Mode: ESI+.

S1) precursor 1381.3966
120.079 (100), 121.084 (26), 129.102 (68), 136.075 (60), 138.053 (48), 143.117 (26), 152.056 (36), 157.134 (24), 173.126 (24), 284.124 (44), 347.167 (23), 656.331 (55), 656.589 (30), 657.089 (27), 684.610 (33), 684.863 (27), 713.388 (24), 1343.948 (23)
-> Small ions: 157.134 C8H17N2O+. Formula: undetermined. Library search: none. Observed at 410 s.

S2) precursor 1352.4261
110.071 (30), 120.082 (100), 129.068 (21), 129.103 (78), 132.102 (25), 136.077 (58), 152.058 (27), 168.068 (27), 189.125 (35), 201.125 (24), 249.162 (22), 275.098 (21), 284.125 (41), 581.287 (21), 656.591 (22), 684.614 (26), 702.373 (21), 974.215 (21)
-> Small ions: 132.102 C6H14NO2+. Formula: undetermined. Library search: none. Observed at 411 s.

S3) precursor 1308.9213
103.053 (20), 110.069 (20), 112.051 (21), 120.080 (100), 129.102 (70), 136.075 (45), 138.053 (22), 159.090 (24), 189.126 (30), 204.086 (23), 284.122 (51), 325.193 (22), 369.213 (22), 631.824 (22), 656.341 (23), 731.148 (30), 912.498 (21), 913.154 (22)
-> Formula: undetermined. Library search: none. Observed at 414 s.

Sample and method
Source: Homo sapiens
Mass spectrometer: maXis
Preparation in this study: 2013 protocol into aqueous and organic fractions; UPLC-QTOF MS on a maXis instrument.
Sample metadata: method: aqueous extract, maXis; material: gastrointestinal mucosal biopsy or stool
Title: Human dataset
Tags: Human, Gastrointestinal tract
